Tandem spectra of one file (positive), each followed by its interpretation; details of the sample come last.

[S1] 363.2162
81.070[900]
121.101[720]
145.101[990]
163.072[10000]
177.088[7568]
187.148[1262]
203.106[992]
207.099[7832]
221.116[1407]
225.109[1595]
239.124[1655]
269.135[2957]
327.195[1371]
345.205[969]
Best ion formula, uncertain: C21H31O5+. Much of the strong signal is not assigned to this ion. RT = 4.0 min

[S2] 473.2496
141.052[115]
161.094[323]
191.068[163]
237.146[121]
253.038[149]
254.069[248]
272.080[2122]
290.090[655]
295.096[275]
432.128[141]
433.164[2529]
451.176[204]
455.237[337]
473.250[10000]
Best ion formula, uncertain: C25H38NaO7+. A better scan would help confirm this. RT = 4.0 min

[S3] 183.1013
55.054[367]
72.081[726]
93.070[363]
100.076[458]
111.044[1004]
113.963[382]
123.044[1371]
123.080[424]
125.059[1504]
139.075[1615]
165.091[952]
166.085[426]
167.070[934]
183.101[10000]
C10H15O3+; most likely C10H14O3 as [M+H]+. No structure assigned. RT = 4.1 min.
Fragment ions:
55.054: C4H7+
93.070: C7H9+ (C3H6O3 lost)
111.044: C6H7O2+ (C4H8O lost)
123.044: C7H7O2+ (C3H8O lost)
123.080: C8H11O+ (C2H4O2 lost)
125.059: C7H9O2+ (C3H6O lost)
139.075: C8H11O2+ (C2H4O lost)
165.091: C10H13O2+ (H2O lost)
167.070: C9H11O3+ (CH4 lost)
183.101: C10H15O3+ (precursor)

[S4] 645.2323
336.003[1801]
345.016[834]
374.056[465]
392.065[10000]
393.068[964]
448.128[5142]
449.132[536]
Best ion formula, uncertain: C33H39O13+. What was isolated is the M+2 isotope of that ion. RT = 4.1 min

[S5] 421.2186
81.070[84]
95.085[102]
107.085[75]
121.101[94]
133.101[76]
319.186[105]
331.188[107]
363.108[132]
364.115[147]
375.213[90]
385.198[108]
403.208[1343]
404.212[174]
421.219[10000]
C21H34NaO7+; most likely C21H34O7 as [M+Na]+. No structure assigned. RT = 4.1 min.
Fragment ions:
81.070: C6H9+
95.085: C7H11+
107.085: C8H11+
121.101: C9H13+
133.101: C10H13+
319.186: C17H28NaO4+
331.188: C18H28NaO4+ (C3H6O3 lost)
375.213: C20H32NaO5+ (CH2O2 lost)
403.208: C21H32NaO6+ (H2O lost)
421.219: C21H34NaO7+ (precursor)

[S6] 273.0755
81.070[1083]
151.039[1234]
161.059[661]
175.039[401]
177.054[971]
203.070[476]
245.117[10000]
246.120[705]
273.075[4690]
C15H13O5+; most likely C15H12O5 as [M+H]+. No structure assigned. RT = 4.1 min

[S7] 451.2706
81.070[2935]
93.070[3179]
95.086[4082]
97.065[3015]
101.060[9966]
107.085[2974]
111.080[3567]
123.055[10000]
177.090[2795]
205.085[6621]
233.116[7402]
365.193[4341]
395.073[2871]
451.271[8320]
Low-mass fragments fit 123.055 C6H7N2O+, 111.080 C7H11O+, 107.085 C8H11+, 101.060 C5H9O2+, 97.065 C6H9O+, 95.086 C7H11+, 93.070 C7H9+, 81.070 C6H9+. RT = 4.1 min

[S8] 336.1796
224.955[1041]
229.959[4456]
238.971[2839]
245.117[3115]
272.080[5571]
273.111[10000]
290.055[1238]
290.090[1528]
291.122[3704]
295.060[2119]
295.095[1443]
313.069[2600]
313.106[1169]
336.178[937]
The ion is C18H26NO5+. Much of the strong signal is not assigned to this ion. RT = 4.1 min

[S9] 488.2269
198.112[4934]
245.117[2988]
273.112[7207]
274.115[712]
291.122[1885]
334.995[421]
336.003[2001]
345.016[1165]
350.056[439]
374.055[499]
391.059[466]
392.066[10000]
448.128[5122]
Best ion formula, uncertain: C26H34NO8+. Much of the strong signal is not assigned to this ion. RT = 4.1 min

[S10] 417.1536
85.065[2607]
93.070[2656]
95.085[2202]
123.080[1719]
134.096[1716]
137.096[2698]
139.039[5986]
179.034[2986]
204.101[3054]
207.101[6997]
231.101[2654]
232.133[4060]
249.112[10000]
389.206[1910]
C22H25O8+; most likely C22H24O8 as [M+H]+. No structure assigned. RT = 4.1 min.
Fragment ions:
85.065: C5H9O+
93.070: C7H9+
95.085: C7H11+
123.080: C8H11O+
137.096: C9H13O+
139.039: C7H7O3+
179.034: C9H7O4+
207.101: C12H15O3+
231.101: C14H15O3+
249.112: C14H17O4+

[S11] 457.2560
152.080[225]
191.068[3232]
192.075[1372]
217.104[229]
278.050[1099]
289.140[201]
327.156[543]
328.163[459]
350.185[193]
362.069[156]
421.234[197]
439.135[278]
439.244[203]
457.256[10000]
C25H38NaO6+; most likely C25H38O6 as [M+Na]+. No structure assigned. RT = 4.1 min.
Fragment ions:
191.068: C9H12NaO3+
217.104: C8H18NaO5+
289.140: C15H22NaO4+
327.156: C18H24NaO4+
328.163: C18H25NaO4+•
439.244: C25H36NaO5+ (H2O lost)
457.256: C25H38NaO6+ (precursor)

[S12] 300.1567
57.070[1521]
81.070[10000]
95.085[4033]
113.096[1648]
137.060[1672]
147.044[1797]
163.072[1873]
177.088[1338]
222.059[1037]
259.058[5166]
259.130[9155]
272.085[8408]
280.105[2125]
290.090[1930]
Best ion formula, uncertain: C16H23NNaO3+. A better scan would help confirm this. RT = 4.1 min.
Fragment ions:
57.070: C4H9+
81.070: C6H9+
95.085: C7H11+
113.096: C7H13O+
137.060: C8H9O2+
147.044: C9H7O2+
163.072: C8H12NaO2+
177.088: C9H14NaO2+
259.130: C14H20NaO3+ (C2H3N lost)

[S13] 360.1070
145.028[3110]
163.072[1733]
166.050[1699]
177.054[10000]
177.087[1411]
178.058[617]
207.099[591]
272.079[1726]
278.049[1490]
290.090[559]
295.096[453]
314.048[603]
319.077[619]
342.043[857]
Best ion formula, uncertain: C18H18NO7+. A better scan would help confirm this. RT = 4.2 min.
Fragment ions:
145.028: C9H5O2+
166.050: C8H8NO3+
177.054: C10H9O3+

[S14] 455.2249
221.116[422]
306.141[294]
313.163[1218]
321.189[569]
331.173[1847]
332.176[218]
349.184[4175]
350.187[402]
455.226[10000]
Tentatively CC(C)CC1NC(=O)C(C)N(C)C(=O)CNC(=O)C(C(O)c2ccccc2)N(C)C1=O or a related isomer (C22H32N4O5, [M+Na]+). RT = 4.2 min.
Ranked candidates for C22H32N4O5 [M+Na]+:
CC(C)CC1NC(=O)C(C)N(C)C(=O)CNC(=O)C(C(O)c2ccccc2)N(C)C1=O 50%
something else 50%
Fragment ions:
221.116: C13H17O3+
306.141: C13H21N3NaO4+
313.163: C15H22N4NaO2+
321.189: C14H26N4NaO3+
331.173: C15H24N4NaO3+
349.184: C15H26N4NaO4+
455.226: C22H32N4NaO5+ (precursor)

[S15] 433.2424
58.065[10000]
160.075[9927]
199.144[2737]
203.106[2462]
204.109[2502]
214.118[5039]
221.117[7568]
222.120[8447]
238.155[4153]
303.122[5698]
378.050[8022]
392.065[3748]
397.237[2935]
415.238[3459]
Best ion formula, uncertain: C22H33N4O5+. A better scan would help confirm this. RT = 4.2 min.
Ranked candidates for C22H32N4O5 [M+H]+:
CC(C)CC1NC(=O)C(C)N(C)C(=O)CNC(=O)C(C(O)c2ccccc2)N(C)C1=O 26%
CC(C)CC1NC(=O)CNC(=O)C(C)N(C)C(=O)C(C(O)c2ccccc2)N(C)C1=O 3%
something else 71%
Fragment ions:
58.065: C3H8N+
160.075: C10H10NO+
199.144: C10H19N2O2+
203.106: C13H15O2+
214.118: C9H16N3O3+
221.117: C13H17O3+
238.155: C12H20N3O2+
303.122: C17H19O5+

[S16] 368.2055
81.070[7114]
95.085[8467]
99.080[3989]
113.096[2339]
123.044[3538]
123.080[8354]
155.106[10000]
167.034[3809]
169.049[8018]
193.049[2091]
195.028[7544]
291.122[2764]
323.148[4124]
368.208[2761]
Best ion formula, uncertain: C19H30NO6+. RT = 4.2 min.
Fragment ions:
81.070: C6H9+
95.085: C7H11+
99.080: C6H11O+
113.096: C7H13O+
123.044: C7H7O2+
123.080: C8H11O+
155.106: C9H15O2+
167.034: C8H7O4+
169.049: C8H9O4+
193.049: C10H9O4+
195.028: C9H7O5+
291.122: C16H19O5+ (C3H11NO lost)
323.148: C17H23O6+ (C2H7N lost)
368.208: C19H30NO6+ (precursor)

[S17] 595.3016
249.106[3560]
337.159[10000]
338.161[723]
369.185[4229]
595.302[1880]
Best ion formula, uncertain: C36H44NaO6+. This ion alone may not settle the call. RT = 4.2 min.
Fragment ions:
337.159: C25H21O+
369.185: C26H25O2+
595.302: C36H44NaO6+ (precursor)

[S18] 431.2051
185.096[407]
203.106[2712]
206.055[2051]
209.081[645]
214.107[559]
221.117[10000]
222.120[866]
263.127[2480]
Best ion formula, uncertain: C24H31O7+. RT = 4.2 min.
Fragment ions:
185.096: C13H13O+
203.106: C13H15O2+
209.081: C11H13O4+
221.117: C13H17O3+
263.127: C15H19O4+

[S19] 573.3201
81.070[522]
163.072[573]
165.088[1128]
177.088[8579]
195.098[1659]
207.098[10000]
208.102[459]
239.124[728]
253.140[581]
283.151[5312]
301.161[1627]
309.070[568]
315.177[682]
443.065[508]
Low-mass fragments fit 81.070 C6H9+. RT = 4.2 min

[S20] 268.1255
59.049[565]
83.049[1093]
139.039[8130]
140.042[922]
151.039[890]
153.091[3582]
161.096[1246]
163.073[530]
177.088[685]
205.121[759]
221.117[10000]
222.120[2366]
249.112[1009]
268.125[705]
Low-mass fragments fit 83.049 C5H7O+, 59.049 C3H7O+. RT = 4.2 min

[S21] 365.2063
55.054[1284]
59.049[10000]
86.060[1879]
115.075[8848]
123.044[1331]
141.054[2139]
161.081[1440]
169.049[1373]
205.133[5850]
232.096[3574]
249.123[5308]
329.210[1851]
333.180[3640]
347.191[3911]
Best ion formula, uncertain: C19H29N2O5+. RT = 4.2 min.
Fragment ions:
55.054: C4H7+
59.049: C3H7O+
86.060: C4H8NO+
115.075: C6H11O2+
123.044: C7H7O2+
141.054: C7H9O3+
161.081: C7H13O4+
169.049: C8H9O4+
205.133: C12H17N2O+
232.096: C13H14NO3+
249.123: C13H17N2O3+
333.180: C18H25N2O4+ (CH4O lost)

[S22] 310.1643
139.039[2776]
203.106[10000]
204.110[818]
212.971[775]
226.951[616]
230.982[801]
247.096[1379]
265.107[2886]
C16H24NO5+; most likely C16H20O5 as [M+NH4]+. No structure assigned. RT = 4.3 min.
Fragment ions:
139.039: C7H7O3+
203.106: C13H15O2+
247.096: C14H15O4+ (C2H9NO lost)
265.107: C14H17O5+ (C2H7N lost)

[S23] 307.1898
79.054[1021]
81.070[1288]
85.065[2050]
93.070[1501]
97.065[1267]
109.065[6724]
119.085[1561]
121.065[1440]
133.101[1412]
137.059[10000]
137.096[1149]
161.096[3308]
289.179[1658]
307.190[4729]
The ion is C18H27O4+. A better scan would help confirm this. RT = 4.3 min.
Fragment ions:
79.054: C6H7+
81.070: C6H9+
85.065: C5H9O+
93.070: C7H9+
97.065: C6H9O+
109.065: C7H9O+
119.085: C9H11+
121.065: C8H9O+
133.101: C10H13+
137.059: C8H9O2+
137.096: C9H13O+
161.096: C11H13O+
289.179: C18H25O3+ (H2O lost)
307.190: C18H27O4+ (precursor)

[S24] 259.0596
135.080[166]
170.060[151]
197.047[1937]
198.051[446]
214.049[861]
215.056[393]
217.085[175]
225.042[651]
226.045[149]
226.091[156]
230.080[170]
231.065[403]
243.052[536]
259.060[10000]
Best ion formula, uncertain: C14H11O5+. A better scan would help confirm this. RT = 4.3 min

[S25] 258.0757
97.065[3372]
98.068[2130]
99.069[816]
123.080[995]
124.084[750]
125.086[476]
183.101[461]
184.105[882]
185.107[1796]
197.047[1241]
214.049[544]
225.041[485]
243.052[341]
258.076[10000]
The ion is C14H12NO4+. A better scan would help confirm this. RT = 4.3 min

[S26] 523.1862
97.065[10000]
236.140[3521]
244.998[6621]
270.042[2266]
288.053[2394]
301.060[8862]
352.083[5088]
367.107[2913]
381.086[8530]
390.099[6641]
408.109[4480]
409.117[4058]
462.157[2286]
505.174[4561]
Ranked ion formulas (unconfirmed): C31H27N2O6+ (93% of fragment height). Low-mass fragments fit 97.065 C6H9O+. RT = 4.3 min

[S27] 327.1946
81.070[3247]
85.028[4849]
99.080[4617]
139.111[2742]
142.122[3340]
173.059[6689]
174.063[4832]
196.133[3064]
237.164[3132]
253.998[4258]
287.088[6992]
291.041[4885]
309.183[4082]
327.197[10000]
The ion is C21H27O3+. RT = 4.3 min.
Fragment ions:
81.070: C6H9+
85.028: C4H5O2+
99.080: C6H11O+
139.111: C9H15O+
173.059: C11H9O2+
237.164: C18H21+ (C3H6O3 lost)
327.197: C21H27O3+ (precursor)

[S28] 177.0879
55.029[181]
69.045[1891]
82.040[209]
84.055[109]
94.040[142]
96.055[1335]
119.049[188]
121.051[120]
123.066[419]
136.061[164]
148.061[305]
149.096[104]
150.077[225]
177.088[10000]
C7H9N6+; most likely C7H8N6 as [M+H]+. No structure assigned. RT = 4.4 min.
Fragment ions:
55.029: C2H3N2+
69.045: C3H5N2+
82.040: C3H4N3+ (C4H5N3 lost)
84.055: C3H6N3+ (C4H3N3 lost)
94.040: C4H4N3+ (C3H5N3 lost)
96.055: C4H6N3+ (C3H3N3 lost)
121.051: C5H5N4+ (C2H4N2 lost)
123.066: C5H7N4+ (C2H2N2 lost)
136.061: C5H6N5+ (C2H3N lost)
148.061: C6H6N5+ (CH3N lost)
150.077: C6H8N5+ (HCN lost)
177.088: C7H9N6+ (precursor)

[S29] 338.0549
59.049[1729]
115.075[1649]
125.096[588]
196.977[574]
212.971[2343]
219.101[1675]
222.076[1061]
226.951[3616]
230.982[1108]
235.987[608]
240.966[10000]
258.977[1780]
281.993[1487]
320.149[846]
Likely inorganic or metal-containing ion. RT = 4.4 min

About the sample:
Source: Alternaria
MS platform: Q Exactive
Preparation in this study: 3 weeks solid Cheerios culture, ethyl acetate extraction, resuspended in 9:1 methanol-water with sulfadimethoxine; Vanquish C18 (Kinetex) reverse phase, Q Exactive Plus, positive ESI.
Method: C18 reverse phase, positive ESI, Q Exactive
Material: fungal culture extract
Time: 3 weeks
Extract: ethyl acetate
Study: Chemical and Genetic Fungal Diversity
